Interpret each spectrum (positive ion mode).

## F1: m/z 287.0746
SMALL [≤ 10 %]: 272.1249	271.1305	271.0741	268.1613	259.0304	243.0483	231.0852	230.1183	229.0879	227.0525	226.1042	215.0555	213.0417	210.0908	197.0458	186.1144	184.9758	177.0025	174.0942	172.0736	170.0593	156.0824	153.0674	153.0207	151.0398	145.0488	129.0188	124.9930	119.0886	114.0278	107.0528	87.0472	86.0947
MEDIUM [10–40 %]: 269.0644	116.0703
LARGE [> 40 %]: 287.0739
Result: Mass differences fit H2O to 269.0644, C2H4O2 to 227.0525. Fragments with one fitting formula: 129.0188 C5H5O4+, 116.0703 C5H10NO2+. No formula scored well. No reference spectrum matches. tR 1.2 min.

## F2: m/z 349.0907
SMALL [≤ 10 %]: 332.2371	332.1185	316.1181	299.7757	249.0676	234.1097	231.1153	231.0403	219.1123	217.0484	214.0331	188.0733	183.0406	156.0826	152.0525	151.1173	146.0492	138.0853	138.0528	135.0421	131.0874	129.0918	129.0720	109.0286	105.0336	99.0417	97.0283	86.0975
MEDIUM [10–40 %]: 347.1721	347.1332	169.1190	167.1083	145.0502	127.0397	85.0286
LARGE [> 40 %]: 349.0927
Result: Mass differences fit C5H8O4 to 217.0484. Fragments with one fitting formula: 109.0286 C6H5O2+, 97.0283 C5H5O2+, 85.0286 C4H5O2+. No formula scored well. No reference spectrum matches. tR 1.2 min.

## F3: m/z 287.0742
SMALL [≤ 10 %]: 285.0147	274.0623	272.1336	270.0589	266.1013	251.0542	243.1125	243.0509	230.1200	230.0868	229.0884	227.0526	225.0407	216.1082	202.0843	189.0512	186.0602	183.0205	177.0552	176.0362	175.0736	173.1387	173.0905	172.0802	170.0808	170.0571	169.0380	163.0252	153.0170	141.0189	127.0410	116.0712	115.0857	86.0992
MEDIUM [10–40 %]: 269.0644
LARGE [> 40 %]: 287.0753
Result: Ion formula probably C10H16NaO8+. tR 1.2 min.

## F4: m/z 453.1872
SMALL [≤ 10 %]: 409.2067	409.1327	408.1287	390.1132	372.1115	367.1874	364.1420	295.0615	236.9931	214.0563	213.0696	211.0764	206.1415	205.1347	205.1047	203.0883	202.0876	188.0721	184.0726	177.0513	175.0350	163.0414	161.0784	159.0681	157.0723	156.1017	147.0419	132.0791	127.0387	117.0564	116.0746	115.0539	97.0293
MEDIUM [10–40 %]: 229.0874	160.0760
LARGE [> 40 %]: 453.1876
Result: Ion formula probably C24H30NaO7+. This scan alone may not settle the call. tR 1.3 min.

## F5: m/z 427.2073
SMALL [≤ 10 %]: 425.2115	408.1190	373.1805	343.1706	280.0769	274.1651 [C13H24NO5+]	263.1227	259.0680	233.0228	208.0920	188.1464	175.0729	168.0648 [C8H10NO3+]	165.0987	147.0712	131.0706 [C6H11O3+]	128.0711 [C6H10NO2+]	127.0400	105.0327 [C7H5O+]	103.0415	85.0292 [C4H5O2+]
MEDIUM [10–40 %]: 425.1052	299.0952	281.0877	265.1522	264.1153 [C18H16O2+•]	229.0890 [C17H11N+•]	205.0961 [C11H13N2O2+]	188.0644	187.1439 [C9H19N2O2+]	178.0595	145.0275 [C9H5O2+]	136.0371	127.1228 [C7H15N2+]
LARGE [> 40 %]: 427.2097 [C20H31N2O8+ precursor]	177.0548 [C10H9O3+]
Result: Ion C20H31N2O8+, likely [M+H]+ of C20H30N2O8; structure open. Likely class: Organooxygen compounds. This scan alone may not settle the call. Estimated probability 0.91. tR 1.3 min.
Candidates for C20H30N2O8 [M+H]+, with the chance of each: COc1cc(C=CC(=O)NCCCCN)ccc1OC1OC(CO)C(O)C(O)C1O (in silico): 0.21; other: 0.79

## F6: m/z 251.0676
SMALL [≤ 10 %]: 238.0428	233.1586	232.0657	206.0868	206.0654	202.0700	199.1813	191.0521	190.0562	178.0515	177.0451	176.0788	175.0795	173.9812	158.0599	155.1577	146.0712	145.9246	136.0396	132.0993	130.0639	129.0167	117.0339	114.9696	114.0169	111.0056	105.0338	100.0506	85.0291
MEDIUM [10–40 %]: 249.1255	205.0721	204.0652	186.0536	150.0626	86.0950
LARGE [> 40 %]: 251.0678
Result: Fragments with one fitting formula: 146.0712 C8H8N3+. No formula scored well. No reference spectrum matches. tR 1.3 min.

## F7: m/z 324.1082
SMALL [≤ 10 %]: 322.2016	297.1170	285.1110	241.0481	239.0678	178.0562	165.0529	163.0574	149.0586	147.0447	144.0437 [C9H6NO+]	127.0386
MEDIUM [10–40 %]: 177.0551 [C10H9O3+]	117.0907 [C6H13O2+]
LARGE [> 40 %]: 162.0549 [C9H8NO2+]
Result: Ion C15H18NO7+, likely [M+H]+ of C15H17NO7; structure open. Estimated probability 0.71. tR 1.3 min.

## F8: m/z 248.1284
SMALL [≤ 10 %]: 237.1026	231.0513	229.0904	224.9908	219.0802	204.0670	204.0236	193.0886	178.0568	173.0858	163.0332	162.0521	157.0818	157.0550	149.0573	147.0449 [C9H7O2+]	143.0482 [C10H7O+]	134.0371	132.0591	127.0397 [C6H7O3+]	117.0205	111.0063	105.0339	101.0246	86.0953	83.0136 [C4H3O2+]
MEDIUM [10–40 %]: 230.0467	189.0452	173.0455	159.0629	158.0593 [C10H8NO+]	145.0487	145.0283 [C9H5O2+]	129.0186
LARGE [> 40 %]: 248.1291 [C14H18NO3+ precursor]	177.0547 [C10H9O3+]
Result: Ion C14H18NO3+, likely [M+H]+ of C14H17NO3; structure open. Estimated probability 0.82. tR 1.3 min.

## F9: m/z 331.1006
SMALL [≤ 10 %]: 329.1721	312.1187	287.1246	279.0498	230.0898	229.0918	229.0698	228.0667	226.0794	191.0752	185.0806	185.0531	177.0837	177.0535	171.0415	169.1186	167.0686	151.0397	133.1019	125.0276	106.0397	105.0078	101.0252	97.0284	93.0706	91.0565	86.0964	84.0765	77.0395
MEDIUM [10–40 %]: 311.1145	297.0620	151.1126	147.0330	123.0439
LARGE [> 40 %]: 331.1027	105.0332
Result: Fragments with one fitting formula: 123.0439 C7H7O2+, 106.0397 C5H4N3+, 97.0284 C5H5O2+, 86.0964 C5H12N+. No formula scored well. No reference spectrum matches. tR 1.4 min.

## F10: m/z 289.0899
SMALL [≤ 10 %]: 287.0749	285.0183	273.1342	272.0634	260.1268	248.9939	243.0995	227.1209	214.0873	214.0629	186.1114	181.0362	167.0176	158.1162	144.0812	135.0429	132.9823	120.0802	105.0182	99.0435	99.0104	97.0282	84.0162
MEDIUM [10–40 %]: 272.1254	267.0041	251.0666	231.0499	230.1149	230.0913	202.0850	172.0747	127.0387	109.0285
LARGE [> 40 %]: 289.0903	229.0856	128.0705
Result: Mass differences fit NH3 to 272.0634. Fragments with one fitting formula: 128.0705 C6H10NO2+, 127.0387 C6H7O3+, 109.0285 C6H5O2+, 105.0182 C3H5O4+, 97.0282 C5H5O2+. No formula scored well. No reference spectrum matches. tR 1.4 min.

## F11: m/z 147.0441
SMALL [≤ 10 %]: 134.0383	129.0177	123.9652	121.0666	119.0925	117.0349	106.0048	101.0227	89.0392 [C7H5+]	84.0174	81.0695	76.0273
MEDIUM [10–40 %]: 119.0494 [C8H7O+]	91.0543 [C7H7+]
LARGE [> 40 %]: 147.0441 [C9H7O2+ precursor]
Result: Composition C9H7O2+; not identified further. This scan alone may not settle the call. Estimated probability 0.98. tR 1.4 min.

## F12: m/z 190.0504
SMALL [≤ 10 %]: 172.0378	171.0293	163.0576	160.0764	157.0681	147.0618	145.0512	131.0489	129.0556	121.9649	120.0770	118.0718	116.0488 [C8H6N+]	107.0524	77.0395
MEDIUM [10–40 %]: 144.0437 [C9H6NO+]
LARGE [> 40 %]: 190.0499 [C10H8NO3+ precursor]	162.0548 [C9H8NO2+]
Result: Likely Kynurenic acid, O=C(O)c1cc(=O)c2ccccc2[nH]1 (C10H7NO3, [M+H]+). Likely class: Quinolines and derivatives. This scan alone may not settle the call. Estimated probability 0.74. tR 1.4 min.
Candidates for C10H7NO3 [M+H]+, with the chance of each: Kynurenic acid, O=C(O)c1cc(=O)c2ccccc2[nH]1: 0.74; 8-hydroxy-2-quinolinecarboxylic acid, O=C(O)c1ccc2cccc(O)c2n1: 0.05; other: 0.21

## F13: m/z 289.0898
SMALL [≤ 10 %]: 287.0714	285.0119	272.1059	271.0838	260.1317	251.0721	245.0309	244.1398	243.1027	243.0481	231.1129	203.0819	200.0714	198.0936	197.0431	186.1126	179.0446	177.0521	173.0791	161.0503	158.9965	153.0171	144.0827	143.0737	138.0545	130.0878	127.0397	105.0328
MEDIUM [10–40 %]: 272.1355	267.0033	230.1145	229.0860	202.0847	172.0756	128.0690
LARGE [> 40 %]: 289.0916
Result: Mass differences fit C2H6O to 243.0481. Fragments with one fitting formula: 138.0545 C7H8NO2+. No formula scored well. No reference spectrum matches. tR 1.4 min.

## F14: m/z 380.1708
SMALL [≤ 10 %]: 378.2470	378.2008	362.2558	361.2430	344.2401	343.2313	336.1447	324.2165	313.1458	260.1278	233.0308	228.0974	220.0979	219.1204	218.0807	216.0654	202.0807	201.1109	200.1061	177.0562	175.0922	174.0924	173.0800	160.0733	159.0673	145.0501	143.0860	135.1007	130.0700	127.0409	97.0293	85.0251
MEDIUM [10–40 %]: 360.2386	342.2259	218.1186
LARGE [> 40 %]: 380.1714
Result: Ion formula probably C19H26NO7+. This scan alone may not settle the call. tR 1.4 min.

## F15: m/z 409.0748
SMALL [≤ 10 %]: 407.1674	391.1405	391.0669	367.0967	307.1014	289.0822	271.0865	259.1153	234.0307	209.1579	200.0405	193.1270	193.0919	178.0601	175.0615	174.0676	163.0593	160.0711	151.0433	149.0573 [C7H10NaO2+]	147.0383	141.0966	140.0722	127.0393 [C6H7O3+]	117.0354	109.0268 [C4H6NaO2+]	103.0404	97.0284 [C5H5O2+]	85.0276 [C4H5O2+]
MEDIUM [10–40 %]: 233.0264 [C6H10NaO8+]	199.0358 [C10H8NaO3+]	162.0541	145.0291 [C9H5O2+]
LARGE [> 40 %]: 409.0750 [C16H18NaO11+ precursor]	177.0553 [C10H9O3+]	136.0620
Result: Ion C16H18NaO11+, likely [M+Na]+ of C16H18O11; structure open. Estimated probability 0.81. tR 1.4 min.
Candidates for C16H18O11 [M+Na]+, with the chance of each: O-Feruloylgalactaric acid, COc1cc(C=CC(=O)OC(C(=O)O)C(O)C(O)C(O)C(=O)O)ccc1O: 0.19; other: 0.81

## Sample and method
Organism: Citrus sinensis
Mass spectrometer: maXis 4G
Preparation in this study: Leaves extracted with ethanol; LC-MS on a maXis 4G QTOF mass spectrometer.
Method: maXis 4G LC-MS
Material: leaf
Extract: ethanol
Dataset: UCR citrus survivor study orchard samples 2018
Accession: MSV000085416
